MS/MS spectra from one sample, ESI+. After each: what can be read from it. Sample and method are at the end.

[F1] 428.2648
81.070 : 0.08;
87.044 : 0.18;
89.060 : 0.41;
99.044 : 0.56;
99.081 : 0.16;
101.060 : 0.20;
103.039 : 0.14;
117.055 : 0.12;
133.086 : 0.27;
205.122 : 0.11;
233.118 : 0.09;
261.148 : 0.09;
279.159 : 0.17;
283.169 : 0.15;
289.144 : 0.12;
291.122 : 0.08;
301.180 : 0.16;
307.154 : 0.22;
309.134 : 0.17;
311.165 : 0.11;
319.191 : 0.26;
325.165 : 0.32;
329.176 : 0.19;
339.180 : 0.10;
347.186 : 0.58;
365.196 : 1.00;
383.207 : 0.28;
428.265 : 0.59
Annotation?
Likely formula C22H34O7 ([M+NH4]+, ion C22H38NO7+). It comes off at 380 s.
Annotated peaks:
- m/z 81.070 C6H9+
- m/z 87.044 C4H7O2+
- m/z 89.060 C4H9O2+
- m/z 99.044 C5H7O2+
- m/z 99.081 C6H11O+
- m/z 101.060 C5H9O2+
- m/z 103.039 C4H7O3+
- m/z 117.055 C5H9O3+
- m/z 133.086 C6H13O3+
- m/z 205.122 C13H17O2+
- m/z 233.118 C14H17O3+
- m/z 279.159 C16H23O4+
- m/z 283.169 C19H23O2+
- m/z 301.180 C19H25O3+
- m/z 319.191 C19H27O4+
- m/z 325.165 C17H25O6+
- m/z 329.176 C20H25O4+ (C2H13NO3 lost)
- m/z 339.180 C18H27O6+ (C4H11NO lost)
- m/z 347.186 C20H27O5+ (C2H11NO2 lost)
- m/z 365.196 C20H29O6+ (C2H9NO lost)
- m/z 383.207 C20H31O7+ (C2H7N lost)
- m/z 428.265 precursor

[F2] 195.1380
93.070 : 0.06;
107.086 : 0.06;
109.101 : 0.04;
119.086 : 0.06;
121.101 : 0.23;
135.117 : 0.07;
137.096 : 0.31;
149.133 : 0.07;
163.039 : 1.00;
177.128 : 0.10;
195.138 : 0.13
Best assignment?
Ion formula C12H19O2+; adduct and structure open. Some main peaks are unassigned, so the spectrum may be mixed. It comes off at 418 s.

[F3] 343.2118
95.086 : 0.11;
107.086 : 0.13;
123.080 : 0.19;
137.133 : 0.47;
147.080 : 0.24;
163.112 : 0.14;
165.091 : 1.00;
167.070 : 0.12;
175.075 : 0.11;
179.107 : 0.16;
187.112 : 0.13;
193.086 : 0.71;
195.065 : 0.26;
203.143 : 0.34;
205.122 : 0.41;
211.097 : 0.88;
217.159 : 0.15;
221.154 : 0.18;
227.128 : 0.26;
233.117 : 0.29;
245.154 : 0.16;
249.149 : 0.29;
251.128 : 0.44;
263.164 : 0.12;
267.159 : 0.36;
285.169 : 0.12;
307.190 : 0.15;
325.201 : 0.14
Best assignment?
Likely formula C18H30O6 ([M+H]+, ion C18H31O6+). It comes off at 356 s.
Annotated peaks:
- m/z 95.086 C7H11+
- m/z 107.086 C8H11+
- m/z 123.080 C8H11O+
- m/z 137.133 C10H17+
- m/z 147.080 C10H11O+
- m/z 163.112 C11H15O+
- m/z 165.091 C10H13O2+
- m/z 167.070 C9H11O3+
- m/z 175.075 C11H11O2+
- m/z 179.107 C11H15O2+
- m/z 187.112 C13H15O+
- m/z 211.097 C11H15O4+
- m/z 217.159 C15H21O+
- m/z 221.154 C14H21O2+
- m/z 227.128 C12H19O4+
- m/z 245.154 C16H21O2+ (C2H10O4 lost)
- m/z 249.149 C15H21O3+ (C3H10O3 lost)
- m/z 263.164 C16H23O3+ (C2H8O3 lost)
- m/z 267.159 C15H23O4+ (C3H8O2 lost)
- m/z 285.169 C15H25O5+ (C3H6O lost)
- m/z 307.190 C18H27O4+ (2 H2O lost)
- m/z 325.201 C18H29O5+ (H2O lost)

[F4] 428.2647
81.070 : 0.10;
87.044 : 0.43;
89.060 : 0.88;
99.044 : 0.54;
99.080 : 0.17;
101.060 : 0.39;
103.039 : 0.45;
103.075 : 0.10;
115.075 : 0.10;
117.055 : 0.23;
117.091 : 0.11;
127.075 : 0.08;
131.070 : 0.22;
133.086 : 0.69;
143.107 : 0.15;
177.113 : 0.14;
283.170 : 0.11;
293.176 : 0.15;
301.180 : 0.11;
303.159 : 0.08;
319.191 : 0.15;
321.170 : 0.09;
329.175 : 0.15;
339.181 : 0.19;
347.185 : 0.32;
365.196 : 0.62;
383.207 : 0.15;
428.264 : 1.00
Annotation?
Likely formula C22H34O7 ([M+NH4]+, ion C22H38NO7+). It comes off at 371 s.
Annotated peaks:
- m/z 81.070 C6H9+
- m/z 87.044 C4H7O2+
- m/z 89.060 C4H9O2+
- m/z 99.044 C5H7O2+
- m/z 99.080 C6H11O+
- m/z 101.060 C5H9O2+
- m/z 103.039 C4H7O3+
- m/z 103.075 C5H11O2+
- m/z 115.075 C6H11O2+
- m/z 117.055 C5H9O3+
- m/z 117.091 C6H13O2+
- m/z 127.075 C7H11O2+
- m/z 131.070 C6H11O3+
- m/z 133.086 C6H13O3+
- m/z 143.107 C8H15O2+
- m/z 177.113 C8H17O4+
- m/z 283.170 C19H23O2+
- m/z 293.176 C17H25O4+
- m/z 301.180 C19H25O3+
- m/z 319.191 C19H27O4+
- m/z 329.175 C20H25O4+ (C2H13NO3 lost)
- m/z 339.181 C18H27O6+ (C4H11NO lost)
- m/z 347.185 C20H27O5+ (C2H11NO2 lost)
- m/z 365.196 C20H29O6+ (C2H9NO lost)
- m/z 383.207 C20H31O7+ (C2H7N lost)
- m/z 428.264 precursor

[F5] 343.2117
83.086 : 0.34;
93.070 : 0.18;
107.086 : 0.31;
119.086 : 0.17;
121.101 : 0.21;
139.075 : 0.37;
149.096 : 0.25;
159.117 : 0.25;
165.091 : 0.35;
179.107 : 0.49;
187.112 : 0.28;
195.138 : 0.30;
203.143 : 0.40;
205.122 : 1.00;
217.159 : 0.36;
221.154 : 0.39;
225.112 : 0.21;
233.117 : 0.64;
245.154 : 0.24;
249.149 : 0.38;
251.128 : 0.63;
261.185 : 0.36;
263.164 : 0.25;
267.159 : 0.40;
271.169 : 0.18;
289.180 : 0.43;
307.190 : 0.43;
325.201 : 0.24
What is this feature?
Likely formula C18H30O6 ([M+H]+, ion C18H31O6+). It comes off at 344 s.
Annotated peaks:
- m/z 83.086 C6H11+
- m/z 93.070 C7H9+
- m/z 107.086 C8H11+
- m/z 119.086 C9H11+
- m/z 121.101 C9H13+
- m/z 139.075 C8H11O2+
- m/z 149.096 C10H13O+
- m/z 159.117 C12H15+
- m/z 165.091 C10H13O2+
- m/z 179.107 C11H15O2+
- m/z 187.112 C13H15O+
- m/z 195.138 C12H19O2+
- m/z 217.159 C15H21O+
- m/z 221.154 C14H21O2+
- m/z 225.112 C12H17O4+
- m/z 245.154 C16H21O2+ (C2H10O4 lost)
- m/z 249.149 C15H21O3+ (C3H10O3 lost)
- m/z 261.185 C17H25O2+ (CH6O4 lost)
- m/z 263.164 C16H23O3+ (C2H8O3 lost)
- m/z 267.159 C15H23O4+ (C3H8O2 lost)
- m/z 271.169 C18H23O2+ (H8O4 lost)
- m/z 289.180 C18H25O3+ (3 H2O lost)
- m/z 307.190 C18H27O4+ (2 H2O lost)
- m/z 325.201 C18H29O5+ (H2O lost)

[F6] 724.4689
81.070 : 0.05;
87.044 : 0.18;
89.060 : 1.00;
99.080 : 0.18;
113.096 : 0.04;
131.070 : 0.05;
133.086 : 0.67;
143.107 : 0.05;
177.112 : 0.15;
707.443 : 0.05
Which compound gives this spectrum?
Tentative composition C32H70NO16+. It comes off at 346 s.
Annotated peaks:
- m/z 81.070 C6H9+
- m/z 87.044 C4H7O2+
- m/z 89.060 C4H9O2+
- m/z 99.080 C6H11O+
- m/z 113.096 C7H13O+
- m/z 131.070 C6H11O3+
- m/z 133.086 C6H13O3+
- m/z 143.107 C8H15O2+
- m/z 177.112 C8H17O4+
- m/z 707.443 C32H67O16+ (NH3 lost)
Structure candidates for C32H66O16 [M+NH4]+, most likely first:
- OCCOCCOCCOCCOCCOCCOCCOCCCCOCCOCCOCCOCCOCCOCCOCCO (in silico), p=0.11
- CCOCCOCCOCCOCCOCCOCCOCCOCCOCCOCCOCCOCCOCCOCCOCCO, p=0.04
- something else, p=0.85

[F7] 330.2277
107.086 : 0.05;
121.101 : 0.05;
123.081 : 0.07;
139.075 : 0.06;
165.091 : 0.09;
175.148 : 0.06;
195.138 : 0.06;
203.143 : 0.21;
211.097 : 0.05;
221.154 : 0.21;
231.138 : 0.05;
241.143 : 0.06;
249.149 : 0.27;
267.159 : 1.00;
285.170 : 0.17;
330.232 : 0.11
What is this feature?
Tentatively Arteether, CCOC1OC2OC3(C)CCC4C(C)CCC(C1C)C24OO3 (C17H28O5, [M+NH4]+). It comes off at 364 s.
Annotated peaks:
- m/z 107.086 C8H11+
- m/z 121.101 C9H13+
- m/z 123.081 C8H11O+
- m/z 139.075 C8H11O2+
- m/z 165.091 C10H13O2+
- m/z 175.148 C13H19+
- m/z 195.138 C12H19O2+
- m/z 203.143 C14H19O+
- m/z 221.154 C14H21O2+
- m/z 231.138 C15H19O2+ (C2H13NO3 lost)
- m/z 241.143 C13H21O4+ (C4H11NO lost)
- m/z 249.149 C15H21O3+ (C2H11NO2 lost)
- m/z 267.159 C15H23O4+ (C2H9NO lost)
- m/z 285.170 C15H25O5+ (C2H7N lost)
- m/z 330.232 precursor
Structure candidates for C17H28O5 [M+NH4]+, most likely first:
- Arteether, CCOC1OC2OC3(C)CCC4C(C)CCC(C1C)C24OO3, p=0.52
- ethyl 4,5-dioxo-2,3-dipentyloxolane-2-carboxylate, CCCCCC1C(=O)C(=O)OC1(CCCCC)C(=O)OCC, p=0.05
- CCOC1CC2C(C)CCC3C(C)COC4OC1(C)OOC432, p=0.04
- something else, p=0.39

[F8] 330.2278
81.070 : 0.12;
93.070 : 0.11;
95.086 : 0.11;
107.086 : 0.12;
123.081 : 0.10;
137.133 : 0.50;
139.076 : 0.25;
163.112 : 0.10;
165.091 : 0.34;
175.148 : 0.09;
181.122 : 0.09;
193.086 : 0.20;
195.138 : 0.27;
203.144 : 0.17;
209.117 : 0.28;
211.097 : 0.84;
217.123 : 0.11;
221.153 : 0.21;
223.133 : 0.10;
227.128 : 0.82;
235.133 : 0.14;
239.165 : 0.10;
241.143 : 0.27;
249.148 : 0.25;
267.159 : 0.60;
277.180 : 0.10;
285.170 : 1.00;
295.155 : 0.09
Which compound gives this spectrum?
Likely formula C17H28O5 ([M+NH4]+, ion C17H32NO5+). It comes off at 376 s.
Annotated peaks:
- m/z 81.070 C6H9+
- m/z 93.070 C7H9+
- m/z 95.086 C7H11+
- m/z 107.086 C8H11+
- m/z 123.081 C8H11O+
- m/z 137.133 C10H17+
- m/z 139.076 C8H11O2+
- m/z 163.112 C11H15O+
- m/z 165.091 C10H13O2+
- m/z 175.148 C13H19+
- m/z 181.122 C11H17O2+
- m/z 195.138 C12H19O2+
- m/z 203.144 C14H19O+
- m/z 217.123 C14H17O2+
- m/z 221.153 C14H21O2+
- m/z 227.128 C12H19O4+
- m/z 235.133 C14H19O3+ (C3H13NO2 lost)
- m/z 239.165 C14H23O3+ (C3H9NO2 lost)
- m/z 241.143 C13H21O4+ (C4H11NO lost)
- m/z 249.148 C15H21O3+ (C2H11NO2 lost)
- m/z 267.159 C15H23O4+ (C2H9NO lost)
- m/z 277.180 C17H25O3+ (2 H2O + NH3 lost)
- m/z 285.170 C15H25O5+ (C2H7N lost)

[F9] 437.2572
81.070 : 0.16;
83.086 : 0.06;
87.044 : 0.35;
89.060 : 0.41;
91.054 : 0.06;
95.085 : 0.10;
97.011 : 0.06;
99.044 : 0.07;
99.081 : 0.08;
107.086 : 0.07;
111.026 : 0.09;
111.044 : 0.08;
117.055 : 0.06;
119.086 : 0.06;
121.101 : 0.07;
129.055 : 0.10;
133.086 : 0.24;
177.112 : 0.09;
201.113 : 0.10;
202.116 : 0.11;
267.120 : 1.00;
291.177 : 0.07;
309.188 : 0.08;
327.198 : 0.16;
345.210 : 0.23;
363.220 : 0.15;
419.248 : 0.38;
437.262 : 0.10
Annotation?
Tentative composition C20H38NO9+. What was isolated is the M+1 isotope of that ion. It comes off at 406 s.

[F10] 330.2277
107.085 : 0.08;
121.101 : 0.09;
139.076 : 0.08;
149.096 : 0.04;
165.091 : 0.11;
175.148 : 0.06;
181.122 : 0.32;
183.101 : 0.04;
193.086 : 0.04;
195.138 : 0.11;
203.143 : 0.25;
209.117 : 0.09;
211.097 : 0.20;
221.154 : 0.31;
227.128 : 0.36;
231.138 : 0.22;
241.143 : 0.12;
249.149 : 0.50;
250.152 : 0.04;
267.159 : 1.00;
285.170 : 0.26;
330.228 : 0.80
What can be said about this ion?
Likely formula C17H28O5 ([M+NH4]+, ion C17H32NO5+). It comes off at 345 s.
Annotated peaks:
- m/z 107.085 C8H11+
- m/z 121.101 C9H13+
- m/z 139.076 C8H11O2+
- m/z 149.096 C10H13O+
- m/z 165.091 C10H13O2+
- m/z 175.148 C13H19+
- m/z 181.122 C11H17O2+
- m/z 183.101 C10H15O3+
- m/z 195.138 C12H19O2+
- m/z 203.143 C14H19O+
- m/z 221.154 C14H21O2+
- m/z 227.128 C12H19O4+
- m/z 231.138 C15H19O2+ (C2H13NO3 lost)
- m/z 241.143 C13H21O4+ (C4H11NO lost)
- m/z 249.149 C15H21O3+ (C2H11NO2 lost)
- m/z 267.159 C15H23O4+ (C2H9NO lost)
- m/z 285.170 C15H25O5+ (C2H7N lost)
- m/z 330.228 precursor

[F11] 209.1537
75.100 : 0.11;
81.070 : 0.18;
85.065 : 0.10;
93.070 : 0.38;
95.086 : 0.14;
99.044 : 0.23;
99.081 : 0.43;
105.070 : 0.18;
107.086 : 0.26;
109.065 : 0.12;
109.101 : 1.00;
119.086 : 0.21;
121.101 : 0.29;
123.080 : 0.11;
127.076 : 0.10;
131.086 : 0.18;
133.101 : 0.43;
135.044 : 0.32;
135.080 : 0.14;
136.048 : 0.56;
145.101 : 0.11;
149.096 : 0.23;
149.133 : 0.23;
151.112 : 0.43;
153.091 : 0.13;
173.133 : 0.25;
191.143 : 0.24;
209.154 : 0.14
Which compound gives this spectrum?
Likely formula C13H20O2 ([M+H]+, ion C13H21O2+). It comes off at 407 s.
Annotated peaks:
- m/z 81.070 C6H9+
- m/z 85.065 C5H9O+
- m/z 93.070 C7H9+
- m/z 95.086 C7H11+
- m/z 99.044 C5H7O2+
- m/z 99.081 C6H11O+
- m/z 105.070 C8H9+
- m/z 107.086 C8H11+
- m/z 109.065 C7H9O+
- m/z 109.101 C8H13+
- m/z 119.086 C9H11+ (C4H10O2 lost)
- m/z 121.101 C9H13+ (C4H8O2 lost)
- m/z 123.080 C8H11O+ (C5H10O lost)
- m/z 127.076 C7H11O2+ (C6H10 lost)
- m/z 131.086 C10H11+ (C3H10O2 lost)
- m/z 133.101 C10H13+ (C3H8O2 lost)
- m/z 135.080 C9H11O+ (C4H10O lost)
- m/z 145.101 C11H13+ (C2H8O2 lost)
- m/z 149.096 C10H13O+ (C3H8O lost)
- m/z 149.133 C11H17+ (C2H4O2 lost)
- m/z 151.112 C10H15O+ (C3H6O lost)
- m/z 153.091 C9H13O2+ (C4H8 lost)
- m/z 173.133 C13H17+ (2 H2O lost)
- m/z 191.143 C13H19O+ (H2O lost)
- m/z 209.154 precursor

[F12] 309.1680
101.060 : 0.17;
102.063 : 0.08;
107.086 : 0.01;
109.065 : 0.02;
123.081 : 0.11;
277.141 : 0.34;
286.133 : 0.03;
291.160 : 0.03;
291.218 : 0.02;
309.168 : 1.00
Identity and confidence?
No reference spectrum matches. Formula: undetermined. Neutral losses: CH4O to 277.141. Low-mass fragments fit 123.081 C8H11O+, 101.060 C5H9O2+. It comes off at 398 s.

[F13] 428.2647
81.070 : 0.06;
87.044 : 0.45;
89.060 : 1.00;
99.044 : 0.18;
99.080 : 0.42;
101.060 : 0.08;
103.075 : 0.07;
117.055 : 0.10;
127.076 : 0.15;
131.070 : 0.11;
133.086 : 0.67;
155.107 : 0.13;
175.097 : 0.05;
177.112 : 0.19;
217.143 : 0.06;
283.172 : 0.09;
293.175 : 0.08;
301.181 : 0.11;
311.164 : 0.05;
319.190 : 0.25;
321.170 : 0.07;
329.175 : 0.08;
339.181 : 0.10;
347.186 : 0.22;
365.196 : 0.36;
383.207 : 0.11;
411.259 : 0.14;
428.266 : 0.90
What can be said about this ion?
Likely formula C22H34O7 ([M+NH4]+, ion C22H38NO7+). It comes off at 359 s.
Annotated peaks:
- m/z 81.070 C6H9+
- m/z 87.044 C4H7O2+
- m/z 89.060 C4H9O2+
- m/z 99.044 C5H7O2+
- m/z 99.080 C6H11O+
- m/z 101.060 C5H9O2+
- m/z 103.075 C5H11O2+
- m/z 117.055 C5H9O3+
- m/z 127.076 C7H11O2+
- m/z 131.070 C6H11O3+
- m/z 133.086 C6H13O3+
- m/z 155.107 C9H15O2+
- m/z 175.097 C8H15O4+
- m/z 177.112 C8H17O4+
- m/z 217.143 C11H21O4+
- m/z 293.175 C17H25O4+
- m/z 301.181 C19H25O3+
- m/z 311.164 C20H23O3+
- m/z 319.190 C19H27O4+
- m/z 329.175 C20H25O4+ (C2H13NO3 lost)
- m/z 339.181 C18H27O6+ (C4H11NO lost)
- m/z 347.186 C20H27O5+ (C2H11NO2 lost)
- m/z 365.196 C20H29O6+ (C2H9NO lost)
- m/z 383.207 C20H31O7+ (C2H7N lost)
- m/z 428.266 precursor

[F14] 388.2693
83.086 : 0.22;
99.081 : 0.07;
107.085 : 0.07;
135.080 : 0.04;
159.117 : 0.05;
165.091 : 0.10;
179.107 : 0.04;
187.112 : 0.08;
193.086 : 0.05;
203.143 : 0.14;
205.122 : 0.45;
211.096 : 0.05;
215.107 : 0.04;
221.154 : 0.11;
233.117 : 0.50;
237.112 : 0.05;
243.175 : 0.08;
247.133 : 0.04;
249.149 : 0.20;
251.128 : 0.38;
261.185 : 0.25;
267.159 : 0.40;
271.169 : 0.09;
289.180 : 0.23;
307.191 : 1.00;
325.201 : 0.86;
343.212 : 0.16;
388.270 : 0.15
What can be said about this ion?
Tentative composition C20H38NO6+. It comes off at 346 s.
Annotated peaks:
- m/z 83.086 C6H11+
- m/z 99.081 C6H11O+
- m/z 107.085 C8H11+
- m/z 135.080 C9H11O+
- m/z 159.117 C12H15+
- m/z 165.091 C10H13O2+
- m/z 179.107 C11H15O2+
- m/z 187.112 C13H15O+
- m/z 193.086 C11H13O3+
- m/z 203.143 C14H19O+
- m/z 205.122 C13H17O2+
- m/z 211.096 C11H15O4+
- m/z 243.175 C17H23O+
- m/z 261.185 C17H25O2+
- m/z 271.169 C18H23O2+
- m/z 289.180 C18H25O3+ (C2H13NO3 lost)
- m/z 307.191 C18H27O4+ (C2H11NO2 lost)
- m/z 325.201 C18H29O5+ (C2H9NO lost)
- m/z 343.212 C18H31O6+ (C2H7N lost)
- m/z 388.270 precursor

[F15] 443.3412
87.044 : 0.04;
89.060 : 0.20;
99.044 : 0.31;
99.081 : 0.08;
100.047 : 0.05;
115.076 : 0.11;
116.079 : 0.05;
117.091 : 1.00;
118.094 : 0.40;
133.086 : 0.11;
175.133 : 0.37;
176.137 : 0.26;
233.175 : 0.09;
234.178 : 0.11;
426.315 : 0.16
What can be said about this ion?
Tentatively PPG (7), CC(O)COC(C)COC(C)COC(C)COC(C)COC(C)COC(C)CO or a related isomer (C21H44O8, [M+NH4]+). What was isolated is the M+1 isotope of that ion. It comes off at 428 s.

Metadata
Source given for the study: environmental samples
MS platform: Q Exactive
Study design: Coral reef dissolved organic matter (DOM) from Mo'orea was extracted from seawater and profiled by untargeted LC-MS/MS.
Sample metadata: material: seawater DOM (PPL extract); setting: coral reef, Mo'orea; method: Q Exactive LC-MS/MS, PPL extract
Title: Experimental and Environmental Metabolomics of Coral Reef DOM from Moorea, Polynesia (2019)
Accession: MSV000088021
